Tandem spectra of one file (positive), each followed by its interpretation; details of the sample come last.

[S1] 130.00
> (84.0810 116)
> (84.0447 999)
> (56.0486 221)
Likely inorganic or metal-containing ion. A better scan would help confirm this. (p = 0.78). Elutes at 116 s.

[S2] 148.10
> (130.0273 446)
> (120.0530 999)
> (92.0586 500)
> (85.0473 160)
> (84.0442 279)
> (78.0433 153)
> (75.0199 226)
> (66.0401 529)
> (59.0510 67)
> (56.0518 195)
Likely inorganic or metal-containing ion. A better scan would help confirm this. (p = 0.76). Elutes at 115 s.

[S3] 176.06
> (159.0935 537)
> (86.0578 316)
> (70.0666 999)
Likely inorganic or metal-containing ion. A better scan would help confirm this. (p = 0.78). Elutes at 117 s.

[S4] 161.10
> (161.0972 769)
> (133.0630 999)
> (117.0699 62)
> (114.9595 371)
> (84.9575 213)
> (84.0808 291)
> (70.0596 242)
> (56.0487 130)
Likely inorganic or metal-containing ion. A better scan would help confirm this. (p = 0.78). Elutes at 115 s.

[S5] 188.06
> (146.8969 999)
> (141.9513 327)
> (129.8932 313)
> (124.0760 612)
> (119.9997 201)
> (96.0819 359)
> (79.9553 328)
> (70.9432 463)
Likely inorganic or metal-containing ion. A better scan would help confirm this. (p = 0.78). Elutes at 117 s.

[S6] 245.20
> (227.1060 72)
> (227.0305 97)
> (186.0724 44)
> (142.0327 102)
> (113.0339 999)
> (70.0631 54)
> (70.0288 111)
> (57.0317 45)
Likely inorganic or metal-containing ion. A better scan would help confirm this. (p = 0.78). Elutes at 114 s.

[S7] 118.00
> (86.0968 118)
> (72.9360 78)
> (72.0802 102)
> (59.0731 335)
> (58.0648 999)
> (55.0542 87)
Likely inorganic or metal-containing ion. A better scan would help confirm this. (p = 0.78). Elutes at 116 s.

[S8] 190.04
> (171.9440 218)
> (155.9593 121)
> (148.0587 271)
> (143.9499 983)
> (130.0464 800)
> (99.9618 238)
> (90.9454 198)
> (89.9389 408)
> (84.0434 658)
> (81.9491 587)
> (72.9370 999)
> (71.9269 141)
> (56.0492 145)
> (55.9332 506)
Likely inorganic or metal-containing ion. A better scan would help confirm this. (p = 0.78). Elutes at 115 s.

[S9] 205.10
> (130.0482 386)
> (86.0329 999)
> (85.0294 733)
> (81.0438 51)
Likely inorganic or metal-containing ion. A better scan would help confirm this. (p = 0.78). Elutes at 116 s.

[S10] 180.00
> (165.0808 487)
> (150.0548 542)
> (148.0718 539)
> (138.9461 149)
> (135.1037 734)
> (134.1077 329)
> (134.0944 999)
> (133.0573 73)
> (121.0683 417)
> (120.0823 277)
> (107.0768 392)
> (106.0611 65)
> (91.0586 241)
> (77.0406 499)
Likely inorganic or metal-containing ion. A better scan would help confirm this. (p = 0.78). Elutes at 116 s.

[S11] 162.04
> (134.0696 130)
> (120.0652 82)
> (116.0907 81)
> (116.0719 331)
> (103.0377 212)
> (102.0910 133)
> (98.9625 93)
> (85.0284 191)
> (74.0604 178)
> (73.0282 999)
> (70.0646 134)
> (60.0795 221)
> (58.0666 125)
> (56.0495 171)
Fragments with one fitting formula: 85.0284 C4H5O2+, 74.0604 C3H8NO+, 73.0282 C3H5O2+, 56.0495 C3H6N+. Often a marker: 85.0284 (the acylcarnitine marker); isomers are possible. No confident formula. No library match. Elutes at 114 s.

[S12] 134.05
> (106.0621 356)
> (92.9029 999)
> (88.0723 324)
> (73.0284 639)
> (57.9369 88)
Likely inorganic or metal-containing ion. A better scan would help confirm this. (p = 0.78). Elutes at 117 s.

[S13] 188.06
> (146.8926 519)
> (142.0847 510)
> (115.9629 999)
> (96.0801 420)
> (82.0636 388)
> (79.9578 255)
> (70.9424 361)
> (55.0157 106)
Likely inorganic or metal-containing ion. A better scan would help confirm this. (p = 0.78). Elutes at 114 s.

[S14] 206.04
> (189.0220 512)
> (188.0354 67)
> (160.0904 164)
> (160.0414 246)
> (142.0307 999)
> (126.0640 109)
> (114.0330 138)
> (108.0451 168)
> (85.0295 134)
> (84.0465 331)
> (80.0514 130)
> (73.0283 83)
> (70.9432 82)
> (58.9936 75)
Likely inorganic or metal-containing ion. A better scan would help confirm this. (p = 0.78). Elutes at 115 s.

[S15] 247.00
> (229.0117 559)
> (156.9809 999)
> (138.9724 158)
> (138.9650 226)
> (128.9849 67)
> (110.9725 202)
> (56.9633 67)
Likely inorganic or metal-containing ion. (p = 0.80). Elutes at 114 s.

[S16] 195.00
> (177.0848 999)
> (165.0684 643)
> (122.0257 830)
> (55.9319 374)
Likely inorganic or metal-containing ion. A better scan would help confirm this. (p = 0.78). Elutes at 113 s.

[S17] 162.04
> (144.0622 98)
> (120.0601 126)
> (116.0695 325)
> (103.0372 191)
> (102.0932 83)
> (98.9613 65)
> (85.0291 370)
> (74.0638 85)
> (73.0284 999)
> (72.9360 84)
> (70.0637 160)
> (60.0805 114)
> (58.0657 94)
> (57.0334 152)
Fragments with one fitting formula: 73.0284 C3H5O2+, 57.0334 C3H5O+. No confident formula. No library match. Elutes at 117 s.

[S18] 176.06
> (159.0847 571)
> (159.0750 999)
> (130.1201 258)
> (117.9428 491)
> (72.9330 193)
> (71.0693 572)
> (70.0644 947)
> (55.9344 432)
Likely inorganic or metal-containing ion. A better scan would help confirm this. (p = 0.78). Elutes at 114 s.

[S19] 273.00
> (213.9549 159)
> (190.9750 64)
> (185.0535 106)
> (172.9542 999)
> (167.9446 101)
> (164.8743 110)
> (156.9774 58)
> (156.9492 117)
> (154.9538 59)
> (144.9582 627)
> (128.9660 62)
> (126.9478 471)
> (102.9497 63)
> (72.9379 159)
Likely inorganic or metal-containing ion. (p = 0.80). Elutes at 117 s.

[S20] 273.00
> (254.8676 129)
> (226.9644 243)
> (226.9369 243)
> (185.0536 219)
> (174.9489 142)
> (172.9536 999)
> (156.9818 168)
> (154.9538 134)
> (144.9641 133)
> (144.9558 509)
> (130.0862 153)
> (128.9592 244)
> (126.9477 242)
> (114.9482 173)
Likely inorganic or metal-containing ion. A better scan would help confirm this. (p = 0.78). Elutes at 114 s.

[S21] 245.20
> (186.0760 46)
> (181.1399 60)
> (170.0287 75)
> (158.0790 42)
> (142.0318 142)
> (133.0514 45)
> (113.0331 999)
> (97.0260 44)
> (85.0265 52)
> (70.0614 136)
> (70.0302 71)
Likely inorganic or metal-containing ion. A better scan would help confirm this. (p = 0.78). Elutes at 116 s.

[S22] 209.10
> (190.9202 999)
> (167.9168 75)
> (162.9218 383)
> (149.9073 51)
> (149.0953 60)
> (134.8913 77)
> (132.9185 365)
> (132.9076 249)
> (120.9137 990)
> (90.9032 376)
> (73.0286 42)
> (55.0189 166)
Likely inorganic or metal-containing ion. (p = 0.80). Elutes at 116 s.

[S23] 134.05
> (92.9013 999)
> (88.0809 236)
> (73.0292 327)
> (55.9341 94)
Likely inorganic or metal-containing ion. A better scan would help confirm this. (p = 0.78). Elutes at 115 s.

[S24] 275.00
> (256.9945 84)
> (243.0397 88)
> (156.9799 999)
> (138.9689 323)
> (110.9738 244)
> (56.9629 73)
Likely inorganic or metal-containing ion. (p = 0.80). Elutes at 114 s.

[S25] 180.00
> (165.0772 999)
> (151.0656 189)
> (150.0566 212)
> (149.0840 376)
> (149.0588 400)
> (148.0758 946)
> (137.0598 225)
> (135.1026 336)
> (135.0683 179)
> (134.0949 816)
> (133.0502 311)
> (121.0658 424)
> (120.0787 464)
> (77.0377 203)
Likely inorganic or metal-containing ion. A better scan would help confirm this. (p = 0.78). Elutes at 113 s.

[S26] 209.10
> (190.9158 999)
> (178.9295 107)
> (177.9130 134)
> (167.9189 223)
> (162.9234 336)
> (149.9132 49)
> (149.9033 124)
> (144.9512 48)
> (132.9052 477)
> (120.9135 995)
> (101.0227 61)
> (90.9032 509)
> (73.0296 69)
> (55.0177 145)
Likely inorganic or metal-containing ion. (p = 0.80). Elutes at 114 s.

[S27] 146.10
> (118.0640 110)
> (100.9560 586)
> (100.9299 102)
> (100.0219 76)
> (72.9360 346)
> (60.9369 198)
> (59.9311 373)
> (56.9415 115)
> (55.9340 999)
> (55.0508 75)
Likely inorganic or metal-containing ion. (p = 0.80). Elutes at 115 s.

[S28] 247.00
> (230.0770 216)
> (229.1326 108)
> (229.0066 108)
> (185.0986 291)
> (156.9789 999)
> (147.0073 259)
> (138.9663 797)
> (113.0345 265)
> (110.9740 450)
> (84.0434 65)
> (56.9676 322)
Likely inorganic or metal-containing ion. (p = 0.80). Elutes at 116 s.

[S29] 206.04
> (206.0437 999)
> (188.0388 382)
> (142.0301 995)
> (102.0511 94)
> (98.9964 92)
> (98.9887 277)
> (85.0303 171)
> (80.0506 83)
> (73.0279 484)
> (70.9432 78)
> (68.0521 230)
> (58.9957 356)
Likely inorganic or metal-containing ion. A better scan would help confirm this. (p = 0.78). Elutes at 117 s.

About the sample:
Source: Mus musculus
Mass spectrometer: ABI Sciex 5600 TripleTOF
Material: serum
Genotype: Ahr heterozygous (Ahr+/-)
Treatment: none (chow diet)
Sample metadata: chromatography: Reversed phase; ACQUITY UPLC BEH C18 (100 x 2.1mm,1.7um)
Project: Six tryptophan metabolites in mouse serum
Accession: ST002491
